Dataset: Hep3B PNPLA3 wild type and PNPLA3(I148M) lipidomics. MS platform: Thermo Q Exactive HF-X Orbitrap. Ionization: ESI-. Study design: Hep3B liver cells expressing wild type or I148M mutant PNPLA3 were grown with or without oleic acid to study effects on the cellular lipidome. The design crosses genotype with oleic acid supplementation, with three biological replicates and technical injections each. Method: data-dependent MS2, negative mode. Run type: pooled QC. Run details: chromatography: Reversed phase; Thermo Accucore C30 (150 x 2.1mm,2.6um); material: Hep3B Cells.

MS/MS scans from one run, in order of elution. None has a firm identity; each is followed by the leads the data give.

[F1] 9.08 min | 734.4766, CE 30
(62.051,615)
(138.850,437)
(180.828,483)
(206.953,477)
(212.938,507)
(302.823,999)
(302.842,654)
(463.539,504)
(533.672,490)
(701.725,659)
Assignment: Ion formula C41H69NO8P-; adduct and structure open. A better scan would help confirm this. Much of the strong signal is not assigned to this ion.

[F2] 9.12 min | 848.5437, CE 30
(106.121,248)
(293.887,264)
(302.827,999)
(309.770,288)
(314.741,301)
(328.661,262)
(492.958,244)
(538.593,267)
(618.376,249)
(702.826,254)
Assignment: Tentative composition C47H79NO10P-. A better scan would help confirm this. Much of the strong signal is not assigned to this ion.

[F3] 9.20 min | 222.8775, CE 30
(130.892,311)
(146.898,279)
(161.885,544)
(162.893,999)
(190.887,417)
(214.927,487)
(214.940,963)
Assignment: Likely inorganic or metal-containing ion.

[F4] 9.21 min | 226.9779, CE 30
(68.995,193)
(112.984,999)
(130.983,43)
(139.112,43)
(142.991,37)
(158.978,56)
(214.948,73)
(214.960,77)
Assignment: Likely inorganic or metal-containing ion. A better scan would help confirm this.

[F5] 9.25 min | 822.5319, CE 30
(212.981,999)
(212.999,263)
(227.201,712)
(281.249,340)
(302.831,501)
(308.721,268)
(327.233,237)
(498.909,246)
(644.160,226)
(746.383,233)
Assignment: A weak lead: PC 36:6, C44H76NO8P, [M+HCOO]-. A better scan would help confirm this.
Peak formulas, by exact mass: m/z 212.981 C4H6O8P-; m/z 227.201 C14H27O2-; m/z 281.249 C18H33O2-; m/z 327.233 C22H31O2-

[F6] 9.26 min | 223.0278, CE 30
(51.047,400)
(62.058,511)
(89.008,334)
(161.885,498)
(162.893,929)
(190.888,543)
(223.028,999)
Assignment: Likely inorganic or metal-containing ion.

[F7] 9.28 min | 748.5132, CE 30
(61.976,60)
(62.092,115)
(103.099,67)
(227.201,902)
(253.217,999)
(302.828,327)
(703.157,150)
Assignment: C39H75NO10P-; most likely C38H74NO8P as [M+HCOO]-. No structure assigned. Class: Glycerophospholipids.
Peak formulas, by exact mass: m/z 227.201 C14H27O2-; m/z 253.217 C16H29O2-

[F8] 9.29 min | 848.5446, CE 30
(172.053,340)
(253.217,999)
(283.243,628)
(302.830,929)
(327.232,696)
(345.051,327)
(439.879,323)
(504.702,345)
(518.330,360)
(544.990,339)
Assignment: Probably PC 38:7, C46H78NO8P, as [M+HCOO]-.

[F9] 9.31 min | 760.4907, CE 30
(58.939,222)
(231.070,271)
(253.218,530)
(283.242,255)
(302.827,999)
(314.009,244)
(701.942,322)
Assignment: Tentative composition C43H71NO8P-. A better scan would help confirm this. Much of the strong signal is not assigned to this ion.

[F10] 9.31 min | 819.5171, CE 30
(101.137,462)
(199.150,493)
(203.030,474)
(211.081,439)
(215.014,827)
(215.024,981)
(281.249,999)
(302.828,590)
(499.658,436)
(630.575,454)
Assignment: Ion formula C46H76O10P-; adduct and structure open. A better scan would help confirm this. Much of the strong signal is not assigned to this ion.

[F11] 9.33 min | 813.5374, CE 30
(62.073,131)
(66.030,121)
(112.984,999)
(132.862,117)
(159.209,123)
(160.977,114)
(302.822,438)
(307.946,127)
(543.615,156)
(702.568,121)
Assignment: Tentative composition C41H79N2NaO10P-. Another ion of the same compound would help confirm this.

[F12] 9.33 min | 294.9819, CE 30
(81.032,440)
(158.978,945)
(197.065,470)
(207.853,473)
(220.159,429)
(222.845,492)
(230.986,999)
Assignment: Likely inorganic or metal-containing ion.

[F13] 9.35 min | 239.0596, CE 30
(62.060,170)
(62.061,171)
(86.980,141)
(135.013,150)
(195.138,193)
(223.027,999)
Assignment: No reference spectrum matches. Candidate ion formulas, none certain: C11H12ClN2O2- (score 0.18, explains 47%); C8H15O6S- (score 0.11, explains 33%).

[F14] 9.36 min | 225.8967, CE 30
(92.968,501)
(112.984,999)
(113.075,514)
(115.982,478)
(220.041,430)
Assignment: Likely inorganic or metal-containing ion.

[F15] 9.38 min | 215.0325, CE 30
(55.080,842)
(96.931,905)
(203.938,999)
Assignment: Tentative composition C5H12O7P-. Much of the strong signal is not assigned to this ion.

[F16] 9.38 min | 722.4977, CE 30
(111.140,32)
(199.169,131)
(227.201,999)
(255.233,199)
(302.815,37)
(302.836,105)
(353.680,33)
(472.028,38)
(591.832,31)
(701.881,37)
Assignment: Tentative composition C37H73NO10P-. A better scan would help confirm this.
Peak formulas, by exact mass: m/z 199.169 C12H23O2-; m/z 227.201 C14H27O2-; m/z 255.233 C16H31O2-

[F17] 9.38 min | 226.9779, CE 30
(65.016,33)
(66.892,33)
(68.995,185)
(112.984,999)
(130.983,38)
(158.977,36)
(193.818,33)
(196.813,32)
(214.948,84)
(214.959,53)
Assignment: Likely inorganic or metal-containing ion.

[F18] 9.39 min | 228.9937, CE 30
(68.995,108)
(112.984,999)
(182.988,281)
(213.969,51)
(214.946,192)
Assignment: Tentative composition C4H3F6O4-.

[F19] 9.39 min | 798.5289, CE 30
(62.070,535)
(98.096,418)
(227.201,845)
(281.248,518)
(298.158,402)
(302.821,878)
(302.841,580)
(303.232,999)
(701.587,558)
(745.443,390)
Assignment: Probably PC 34:4, C42H76NO8P, as [M+HCOO]-. Much of the strong signal is not assigned to this ion.

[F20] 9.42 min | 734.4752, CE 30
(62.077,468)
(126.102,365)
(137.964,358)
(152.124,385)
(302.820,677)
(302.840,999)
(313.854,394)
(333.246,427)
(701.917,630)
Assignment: Tentative composition C41H69NO8P-. A better scan would help confirm this. Much of the strong signal is not assigned to this ion.

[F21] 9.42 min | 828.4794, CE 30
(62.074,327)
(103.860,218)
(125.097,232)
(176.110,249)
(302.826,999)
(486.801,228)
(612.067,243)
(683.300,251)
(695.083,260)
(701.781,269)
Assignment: Tentative composition C44H72NNaO10P-. Another ion of the same compound would help confirm this. Much of the strong signal is not assigned to this ion.

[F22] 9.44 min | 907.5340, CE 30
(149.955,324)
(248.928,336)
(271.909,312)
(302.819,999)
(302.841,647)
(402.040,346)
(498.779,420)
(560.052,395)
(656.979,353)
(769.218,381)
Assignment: Ion formula C49H80O13P-; adduct and structure open. A better scan would help confirm this. Much of the strong signal is not assigned to this ion.

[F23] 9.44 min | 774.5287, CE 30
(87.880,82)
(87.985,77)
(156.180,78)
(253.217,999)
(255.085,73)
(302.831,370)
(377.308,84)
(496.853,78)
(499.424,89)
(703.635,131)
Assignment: Probably PC 32:2, C40H76NO8P, as [M+HCOO]-.
Peak formulas, by exact mass: m/z 253.217 C16H29O2-

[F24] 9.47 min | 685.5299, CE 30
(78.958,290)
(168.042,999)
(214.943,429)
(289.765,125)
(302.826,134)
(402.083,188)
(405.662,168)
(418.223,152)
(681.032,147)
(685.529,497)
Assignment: Tentative composition C38H74N2O6P-. Another ion of the same compound would help confirm this.
Peak formulas, by exact mass: m/z 78.958 O3P-; m/z 168.042 C4H11NO4P-; m/z 418.223 C19H35N2O6P-•; m/z 685.529 C38H74N2O6P- precursor

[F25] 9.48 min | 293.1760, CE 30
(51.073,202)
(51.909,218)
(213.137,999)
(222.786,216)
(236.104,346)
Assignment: Tentative composition C17H25O4-. Much of the strong signal is not assigned to this ion.

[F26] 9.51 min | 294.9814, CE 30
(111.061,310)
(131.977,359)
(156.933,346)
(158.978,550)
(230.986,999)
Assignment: Likely inorganic or metal-containing ion.

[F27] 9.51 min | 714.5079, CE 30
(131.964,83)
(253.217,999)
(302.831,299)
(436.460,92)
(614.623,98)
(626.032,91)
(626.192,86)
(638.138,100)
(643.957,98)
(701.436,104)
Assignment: C39H73NO8P-; most likely C39H74NO8P as [M-H]-. No structure assigned.
Peak formulas, by exact mass: m/z 253.217 C16H29O2-

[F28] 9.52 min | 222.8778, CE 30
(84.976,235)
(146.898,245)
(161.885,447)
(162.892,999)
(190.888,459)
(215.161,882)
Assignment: Likely inorganic or metal-containing ion. The spectrum may be mixed.

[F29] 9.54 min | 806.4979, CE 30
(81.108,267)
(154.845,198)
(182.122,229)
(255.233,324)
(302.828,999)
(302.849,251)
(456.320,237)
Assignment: Tentative composition C44H73NO10P-. Another ion of the same compound would help confirm this. Much of the strong signal is not assigned to this ion.

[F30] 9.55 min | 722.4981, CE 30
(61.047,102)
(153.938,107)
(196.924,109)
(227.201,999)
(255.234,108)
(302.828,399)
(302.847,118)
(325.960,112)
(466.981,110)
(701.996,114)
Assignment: Tentative composition C37H73NO10P-.

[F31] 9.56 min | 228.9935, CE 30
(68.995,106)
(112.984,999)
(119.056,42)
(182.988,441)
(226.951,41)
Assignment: Tentative composition C4H3F6O4-. A better scan would help confirm this.
Peak formulas, by exact mass: m/z 112.984 C2F3O2- (C2H3F3O2 lost); m/z 182.988 C3HF6O2- (CH2O2 lost)

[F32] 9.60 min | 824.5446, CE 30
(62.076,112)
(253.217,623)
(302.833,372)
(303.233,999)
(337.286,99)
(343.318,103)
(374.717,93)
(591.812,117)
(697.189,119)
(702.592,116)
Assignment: Probably PC 36:5, C44H78NO8P, as [M+HCOO]-.
Peak formulas, by exact mass: m/z 253.217 C16H29O2-; m/z 303.233 C20H31O2-

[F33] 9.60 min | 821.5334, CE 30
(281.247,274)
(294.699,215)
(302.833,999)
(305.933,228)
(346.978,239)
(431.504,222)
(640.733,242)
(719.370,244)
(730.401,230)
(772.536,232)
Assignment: Tentative composition C46H78O10P-. Much of the strong signal is not assigned to this ion.

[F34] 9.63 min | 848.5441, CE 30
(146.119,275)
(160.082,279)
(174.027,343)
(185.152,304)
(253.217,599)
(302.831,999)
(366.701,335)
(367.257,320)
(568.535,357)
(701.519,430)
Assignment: Tentative composition C47H79NO10P-.
